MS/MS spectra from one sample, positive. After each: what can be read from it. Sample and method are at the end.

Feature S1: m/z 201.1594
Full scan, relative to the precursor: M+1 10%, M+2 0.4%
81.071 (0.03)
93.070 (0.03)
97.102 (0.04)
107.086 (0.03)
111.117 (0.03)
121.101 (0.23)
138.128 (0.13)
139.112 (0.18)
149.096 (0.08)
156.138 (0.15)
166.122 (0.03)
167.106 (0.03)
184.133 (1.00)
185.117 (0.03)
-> Neutral losses: NH3 to 184.133, CH3NO to 156.138. [M+H]+ of C10H20N2O2; best candidate, uncertain: decanediamide, NC(=O)CCCCCCCCC(N)=O. Eluted at 166 s. Collision energy 35.
Candidates for C10H20N2O2 [M+H]+, with the chance of each: decanediamide, NC(=O)CCCCCCCCC(N)=O (0.63) | 2-methylnonanediamide, CC(CCCCCCC(N)=O)C(N)=O (0.03) | other (0.34)

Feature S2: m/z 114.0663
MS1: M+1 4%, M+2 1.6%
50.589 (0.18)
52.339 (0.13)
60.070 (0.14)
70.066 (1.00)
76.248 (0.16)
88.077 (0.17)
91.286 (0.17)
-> Ion formula probably C4H8N3O+. A better scan would help confirm this. Eluted at 223 s. Collision energy 35.

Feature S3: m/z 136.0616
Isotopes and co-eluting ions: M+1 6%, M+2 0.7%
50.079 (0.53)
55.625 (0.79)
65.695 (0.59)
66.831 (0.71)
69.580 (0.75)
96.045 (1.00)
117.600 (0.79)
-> Ion formula probably C5H6N5+. A better scan would help confirm this. Much of the strong signal is not assigned to this ion. Eluted at 226 s. Collision energy 35.

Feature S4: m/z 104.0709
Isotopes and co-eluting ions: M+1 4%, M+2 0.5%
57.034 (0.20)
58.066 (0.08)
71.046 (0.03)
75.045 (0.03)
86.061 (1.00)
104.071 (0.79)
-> Neutral losses: H2O to 86.061. [M+H]+ of C4H9NO2; a weak lead is 3-aminoisobutanoic acid, CC(CN)C(=O)O or something close to it. Eluted at 200 s. Collision energy 35.
Candidates for C4H9NO2 [M+H]+, with the chance of each: 3-aminoisobutanoic acid, CC(CN)C(=O)O (0.40) | other (0.60)

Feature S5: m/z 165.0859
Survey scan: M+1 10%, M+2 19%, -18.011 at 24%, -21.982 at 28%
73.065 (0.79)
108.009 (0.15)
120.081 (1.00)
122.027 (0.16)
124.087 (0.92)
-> No confident match or formula. Eluted at 201 s. Collision energy 35.

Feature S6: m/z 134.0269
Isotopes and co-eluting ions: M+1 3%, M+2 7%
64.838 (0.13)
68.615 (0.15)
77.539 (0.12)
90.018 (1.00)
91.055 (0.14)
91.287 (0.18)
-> Ion formula probably C4H8NO2S+. Much of the strong signal is not assigned to this ion. Eluted at 188 s. Collision energy 35.

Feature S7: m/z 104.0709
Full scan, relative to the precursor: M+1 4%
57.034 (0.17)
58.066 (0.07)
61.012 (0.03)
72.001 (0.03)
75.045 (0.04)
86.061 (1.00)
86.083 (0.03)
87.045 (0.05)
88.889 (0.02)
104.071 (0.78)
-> Neutral losses: H2O to 86.061. [M+H]+ of C4H9NO2; a weak lead is 3-aminoisobutanoic acid, CC(CN)C(=O)O or something close to it. Eluted at 131 s. Collision energy 35.
Candidates for C4H9NO2 [M+H]+, with the chance of each: 3-aminoisobutanoic acid, CC(CN)C(=O)O (0.40) | other (0.60)

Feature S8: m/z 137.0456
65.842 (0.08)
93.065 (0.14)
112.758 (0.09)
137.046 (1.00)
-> The ion is C5H5N4O+. A better scan would help confirm this. Eluted at 204 s. Collision energy 35.

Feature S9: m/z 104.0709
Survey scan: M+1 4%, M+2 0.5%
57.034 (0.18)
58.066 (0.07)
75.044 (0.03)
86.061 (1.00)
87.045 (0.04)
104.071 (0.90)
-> Neutral losses: H2O to 86.061. [M+H]+ of C4H9NO2; a weak lead is 3-aminoisobutanoic acid, CC(CN)C(=O)O or something close to it. Eluted at 178 s. Collision energy 35.
Candidates for C4H9NO2 [M+H]+, with the chance of each: 3-aminoisobutanoic acid, CC(CN)C(=O)O (0.40) | other (0.60)

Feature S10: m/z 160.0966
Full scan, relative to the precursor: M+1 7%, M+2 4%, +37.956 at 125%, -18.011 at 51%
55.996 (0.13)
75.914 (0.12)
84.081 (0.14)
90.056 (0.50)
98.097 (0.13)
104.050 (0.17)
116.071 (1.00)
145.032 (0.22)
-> Ion formula probably C7H14NO3+. Eluted at 178 s. Collision energy 35.

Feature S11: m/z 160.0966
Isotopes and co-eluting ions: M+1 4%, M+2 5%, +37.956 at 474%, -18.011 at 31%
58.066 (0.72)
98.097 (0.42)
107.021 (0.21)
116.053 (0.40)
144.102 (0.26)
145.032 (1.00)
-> Ion formula probably C7H14NO3+. Much of the strong signal is not assigned to this ion. Eluted at 156 s. Collision energy 35.

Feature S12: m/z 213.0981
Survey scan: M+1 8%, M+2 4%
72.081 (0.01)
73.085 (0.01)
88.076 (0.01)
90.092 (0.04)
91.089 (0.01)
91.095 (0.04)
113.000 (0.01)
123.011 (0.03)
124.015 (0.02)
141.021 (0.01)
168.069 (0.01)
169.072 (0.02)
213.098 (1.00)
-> The ion is C7H18NO4S+. What was isolated is the M+1 isotope of that ion. Eluted at 226 s. Collision energy 35.

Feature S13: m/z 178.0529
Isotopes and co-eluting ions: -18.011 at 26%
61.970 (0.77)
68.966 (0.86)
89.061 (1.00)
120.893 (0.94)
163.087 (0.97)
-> Ion formula probably C6H12NO3S+. Much of the strong signal is not assigned to this ion. Eluted at 185 s. Collision energy 35.

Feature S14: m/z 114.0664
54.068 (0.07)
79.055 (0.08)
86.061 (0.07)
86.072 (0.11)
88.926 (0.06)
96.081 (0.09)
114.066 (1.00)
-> Neutral losses: CO to 86.072. The ion is C4H8N3O+. A better scan would help confirm this. Eluted at 191 s. Collision energy 35.

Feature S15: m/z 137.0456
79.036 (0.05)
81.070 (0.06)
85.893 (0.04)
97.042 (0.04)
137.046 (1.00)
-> The ion is C5H5N4O+. A better scan would help confirm this. Eluted at 182 s. Collision energy 35.

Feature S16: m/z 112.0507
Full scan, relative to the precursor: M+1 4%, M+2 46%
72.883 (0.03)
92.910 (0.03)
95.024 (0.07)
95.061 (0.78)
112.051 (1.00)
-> The ion is C4H6N3O+. A better scan would help confirm this. Eluted at 207 s. Collision energy 35.

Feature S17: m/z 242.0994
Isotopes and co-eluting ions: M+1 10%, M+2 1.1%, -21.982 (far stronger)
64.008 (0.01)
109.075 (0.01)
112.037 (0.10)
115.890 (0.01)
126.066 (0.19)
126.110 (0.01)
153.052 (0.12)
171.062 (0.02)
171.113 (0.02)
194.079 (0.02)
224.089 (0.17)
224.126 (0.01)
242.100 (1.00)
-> Neutral losses: H2O to 224.089. [M+Na]+ of C9H17NO5; best candidate, uncertain: pantothenic acid, CC(C)(CO)C(O)C(=O)NCCC(=O)O. Eluted at 210 s. Collision energy 35.
Candidates for C9H17NO5 [M+Na]+, with the chance of each: pantothenic acid, CC(C)(CO)C(O)C(=O)NCCC(=O)O (0.68) | CC(C)(CO)C(O)C(=O)OCCC(N)=O (0.05) | 3-[(2,4-dihydroxy-4-methylpentanoyl)amino]propanoic acid, CC(C)(O)CC(O)C(=O)NCCC(=O)O (0.04) | other (0.23)

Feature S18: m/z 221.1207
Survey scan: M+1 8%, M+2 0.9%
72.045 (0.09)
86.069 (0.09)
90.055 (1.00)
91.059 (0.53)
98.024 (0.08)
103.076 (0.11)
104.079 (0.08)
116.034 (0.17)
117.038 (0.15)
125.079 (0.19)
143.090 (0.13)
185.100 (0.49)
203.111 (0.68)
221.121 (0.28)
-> Neutral losses: H2O to 203.111, 2 H2O to 185.100. The ion is C9H18NO5+. What was isolated is the M+1 isotope of that ion. Eluted at 201 s. Collision energy 35.

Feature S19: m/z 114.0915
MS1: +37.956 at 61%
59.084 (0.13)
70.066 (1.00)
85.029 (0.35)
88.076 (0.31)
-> Likely formula C6H11NO ([M+H]+, ion C6H12NO+). Eluted at 147 s. Collision energy 35.
Candidates for C6H11NO [M+H]+, with the chance of each: 2,4,5-trimethyl-2,5-dihydro-1,3-oxazole, CC1=NC(C)OC1C (0.26) | other (0.74)

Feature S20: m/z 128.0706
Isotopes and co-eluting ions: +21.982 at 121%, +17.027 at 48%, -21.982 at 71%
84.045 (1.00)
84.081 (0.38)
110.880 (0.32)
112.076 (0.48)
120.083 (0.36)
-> Neutral losses: CO2 to 84.081. Likely formula C6H9NO2 ([M+H]+, ion C6H10NO2+). Eluted at 204 s. Collision energy 35.

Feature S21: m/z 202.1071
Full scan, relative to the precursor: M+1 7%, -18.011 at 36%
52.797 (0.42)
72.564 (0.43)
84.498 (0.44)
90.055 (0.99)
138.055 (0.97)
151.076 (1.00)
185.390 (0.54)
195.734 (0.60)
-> Ion formula probably C9H16NO4+. Eluted at 223 s. Collision energy 35.

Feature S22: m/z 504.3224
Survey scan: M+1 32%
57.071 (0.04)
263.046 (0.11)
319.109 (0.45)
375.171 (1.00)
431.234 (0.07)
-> [M+NH4]+ of C29H43O4P; best candidate, uncertain: CC(C)(C)c1cc2c(c(C(C)(C)C)c1)OP(=O)(O)Oc1c(cc(C(C)(C)C)cc1C(C)(C)C)C2. Eluted at 153 s. Collision energy 35.
Candidates for C29H43O4P [M+NH4]+, with the chance of each: CC(C)(C)c1cc2c(c(C(C)(C)C)c1)OP(=O)(O)Oc1c(cc(C(C)(C)C)cc1C(C)(C)C)C2 (0.62) | other (0.38)

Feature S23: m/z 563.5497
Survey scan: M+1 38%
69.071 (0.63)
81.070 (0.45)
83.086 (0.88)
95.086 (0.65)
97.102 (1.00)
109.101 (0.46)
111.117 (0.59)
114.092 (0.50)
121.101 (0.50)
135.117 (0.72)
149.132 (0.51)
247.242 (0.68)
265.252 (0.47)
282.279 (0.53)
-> The ion is C36H71N2O2+. A better scan would help confirm this. Eluted at 140 s. Collision energy 35.

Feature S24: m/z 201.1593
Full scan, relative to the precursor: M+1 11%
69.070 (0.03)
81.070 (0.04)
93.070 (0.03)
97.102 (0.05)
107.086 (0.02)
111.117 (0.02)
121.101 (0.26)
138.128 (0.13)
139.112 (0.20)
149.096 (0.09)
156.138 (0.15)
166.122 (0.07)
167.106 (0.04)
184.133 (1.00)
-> Neutral losses: NH3 to 184.133, CH3NO to 156.138. [M+H]+ of C10H20N2O2; best candidate, uncertain: decanediamide, NC(=O)CCCCCCCCC(N)=O. Likely class: Fatty Acyls. Eluted at 144 s. Collision energy 35.
Candidates for C10H20N2O2 [M+H]+, with the chance of each: decanediamide, NC(=O)CCCCCCCCC(N)=O (0.63) | 2-methylnonanediamide, CC(CCCCCCC(N)=O)C(N)=O (0.03) | other (0.34)

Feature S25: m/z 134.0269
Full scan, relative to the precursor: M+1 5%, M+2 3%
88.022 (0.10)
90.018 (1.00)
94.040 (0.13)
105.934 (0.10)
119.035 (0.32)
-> Neutral losses: CH2O2 to 88.022. Ion formula probably C4H8NO2S+. Much of the strong signal is not assigned to this ion. Eluted at 216 s. Collision energy 35.

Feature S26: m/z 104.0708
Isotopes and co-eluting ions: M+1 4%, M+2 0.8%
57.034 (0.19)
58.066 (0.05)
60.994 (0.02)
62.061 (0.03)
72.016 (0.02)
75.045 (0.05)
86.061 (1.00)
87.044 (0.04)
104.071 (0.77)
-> Neutral losses: H2O to 86.061. [M+H]+ of C4H9NO2; a weak lead is 3-aminoisobutanoic acid, CC(CN)C(=O)O or something close to it. Eluted at 156 s. Collision energy 35.
Candidates for C4H9NO2 [M+H]+, with the chance of each: 3-aminoisobutanoic acid, CC(CN)C(=O)O (0.40) | other (0.60)

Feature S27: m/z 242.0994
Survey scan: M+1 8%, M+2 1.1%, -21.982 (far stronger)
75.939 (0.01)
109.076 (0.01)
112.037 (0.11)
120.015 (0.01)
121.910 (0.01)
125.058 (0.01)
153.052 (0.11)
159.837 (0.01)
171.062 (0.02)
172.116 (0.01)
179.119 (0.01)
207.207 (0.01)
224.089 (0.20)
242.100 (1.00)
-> Neutral losses: H2O to 224.089. [M+Na]+ of C9H17NO5, probably pantothenic acid, CC(C)(CO)C(O)C(=O)NCCC(=O)O. Eluted at 188 s. Collision energy 35.
Candidates for C9H17NO5 [M+Na]+, with the chance of each: pantothenic acid, CC(C)(CO)C(O)C(=O)NCCC(=O)O (0.84) | other (0.16)

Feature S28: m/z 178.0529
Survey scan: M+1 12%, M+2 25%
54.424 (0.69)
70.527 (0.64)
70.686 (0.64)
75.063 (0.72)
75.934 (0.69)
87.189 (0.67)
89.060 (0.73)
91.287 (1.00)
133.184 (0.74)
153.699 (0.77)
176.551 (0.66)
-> Ion formula probably C6H12NO3S+. Much of the strong signal is not assigned to this ion. Eluted at 210 s. Collision energy 35.

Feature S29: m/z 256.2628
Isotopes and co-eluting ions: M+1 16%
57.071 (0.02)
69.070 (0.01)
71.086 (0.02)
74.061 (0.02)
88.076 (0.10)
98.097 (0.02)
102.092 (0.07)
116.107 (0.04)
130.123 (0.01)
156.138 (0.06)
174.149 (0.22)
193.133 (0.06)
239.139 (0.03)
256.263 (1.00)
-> [M+H]+ of C16H33NO; probably Palmitamide, CCCCCCCCCCCCCCCC(N)=O or a near isomer. Eluted at 147 s. Collision energy 35.

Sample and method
Species: Mus musculus
Instrument: Thermo Q Exactive Orbitrap
Treatment: 13C-glucose infusion of dam for 3 hours
Time: embryonic day 15
Health: normal pregnancy (euglycemic)
Genotype: wild type dam
Material: fetal brain
Data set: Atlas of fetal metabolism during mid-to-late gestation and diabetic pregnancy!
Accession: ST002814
